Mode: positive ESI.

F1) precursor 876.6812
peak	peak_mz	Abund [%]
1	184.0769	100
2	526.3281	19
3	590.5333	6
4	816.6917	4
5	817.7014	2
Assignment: Tentative composition C52H95NO7P+. tR 1426 s.

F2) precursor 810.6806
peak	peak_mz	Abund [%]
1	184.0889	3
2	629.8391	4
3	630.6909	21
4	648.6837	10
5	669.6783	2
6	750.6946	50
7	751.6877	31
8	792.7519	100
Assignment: The ion is C48H92NO8+. A better scan would help confirm this. tR 1409 s.

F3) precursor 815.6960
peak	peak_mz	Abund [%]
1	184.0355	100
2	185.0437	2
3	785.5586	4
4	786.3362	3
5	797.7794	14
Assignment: Tentative composition C47H96N2O6P+. tR 1429 s.

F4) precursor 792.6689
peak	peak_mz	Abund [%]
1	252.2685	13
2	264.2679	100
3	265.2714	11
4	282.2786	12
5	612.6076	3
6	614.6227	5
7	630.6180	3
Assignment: Likely the lipid HexCer 42:2;O2 (C48H91NO8, [M+H-H2O]+). (p = 0.81). tR 1409 s.
Peak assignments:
  252.2685 C17H34N+
  264.2679 C18H34N+
  282.2786 C18H36NO+
  614.6227 C42H80NO+

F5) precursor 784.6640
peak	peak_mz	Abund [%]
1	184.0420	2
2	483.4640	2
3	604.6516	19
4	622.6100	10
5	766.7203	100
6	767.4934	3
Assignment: Tentative composition C46H90NO8+. A better scan would help confirm this. Much of the strong signal is not assigned to this ion. tR 1414 s.

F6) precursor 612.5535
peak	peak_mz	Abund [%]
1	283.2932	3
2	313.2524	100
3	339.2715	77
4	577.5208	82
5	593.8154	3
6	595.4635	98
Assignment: Tentative composition C37H74NO5+. tR 1400 s.

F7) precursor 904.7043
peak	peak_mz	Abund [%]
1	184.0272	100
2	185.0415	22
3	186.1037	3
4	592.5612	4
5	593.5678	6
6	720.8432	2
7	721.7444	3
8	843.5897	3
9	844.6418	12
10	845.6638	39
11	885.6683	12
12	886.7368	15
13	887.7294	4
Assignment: Tentatively the lipid PC O-46:7 (C54H96NO7P, [M+H]+). What was isolated is the M+2 isotope of that ion. (p = 0.58). tR 1422 s.

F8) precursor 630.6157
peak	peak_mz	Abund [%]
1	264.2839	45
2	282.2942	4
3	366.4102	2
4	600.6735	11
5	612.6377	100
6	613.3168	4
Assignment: Tentative composition C42H80NO2+. A better scan would help confirm this. Much of the strong signal is not assigned to this ion. tR 1412 s.

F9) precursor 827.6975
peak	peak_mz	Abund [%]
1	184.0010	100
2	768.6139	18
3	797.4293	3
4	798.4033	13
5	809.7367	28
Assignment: Tentatively the lipid SM 43:2;O2 (C48H95N2O6P, [M+H]+). A better scan would help confirm this. (p = 0.68). tR 1416 s.
Peak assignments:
  184.0010 C3H7NO6P+

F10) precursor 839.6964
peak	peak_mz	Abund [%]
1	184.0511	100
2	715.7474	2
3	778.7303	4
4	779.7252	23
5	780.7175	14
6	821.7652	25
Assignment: Likely the lipid SM 44:3;O2 (C49H95N2O6P, [M+H]+). A better scan would help confirm this. (p = 0.74). tR 1401 s.

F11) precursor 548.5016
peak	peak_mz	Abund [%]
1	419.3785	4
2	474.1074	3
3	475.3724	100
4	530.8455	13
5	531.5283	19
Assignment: The ion is C35H66NO3+. A better scan would help confirm this. Much of the strong signal is not assigned to this ion. tR 1406 s.

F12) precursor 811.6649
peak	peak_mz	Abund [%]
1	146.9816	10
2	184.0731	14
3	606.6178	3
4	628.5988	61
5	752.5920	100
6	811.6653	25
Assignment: Likely the lipid SM 40:0;O2 (C45H93N2O6P, [M+Na]+). (p = 0.77). tR 1420 s.
Peak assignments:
  146.9816 C2H5NaO4P+
  628.5988 C40H79NNaO2+
  752.5920 C42H84NNaO6P+
  811.6653 precursor

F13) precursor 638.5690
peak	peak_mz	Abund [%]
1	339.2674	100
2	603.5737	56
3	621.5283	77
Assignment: Tentative composition C39H76NO5+. tR 1402 s.

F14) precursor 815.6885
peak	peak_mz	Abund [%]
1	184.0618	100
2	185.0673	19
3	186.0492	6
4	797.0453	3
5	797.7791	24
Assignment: Tentatively the lipid SM 42:2;O2 (C47H93N2O6P, [M+H]+). What was isolated is the M+2 isotope of that ion. (p = 0.58). tR 1409 s.

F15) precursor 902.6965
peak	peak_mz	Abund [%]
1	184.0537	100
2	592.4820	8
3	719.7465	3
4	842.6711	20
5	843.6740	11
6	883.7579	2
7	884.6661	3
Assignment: Tentative composition C54H97NO7P+. A better scan would help confirm this. tR 1419 s.

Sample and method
Organism: Homo sapiens
Instrument: LTQ Velos ETD
Clinical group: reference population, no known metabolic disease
Material: blood plasma
Method: LC-MS/MS lipidomics positive mode
Data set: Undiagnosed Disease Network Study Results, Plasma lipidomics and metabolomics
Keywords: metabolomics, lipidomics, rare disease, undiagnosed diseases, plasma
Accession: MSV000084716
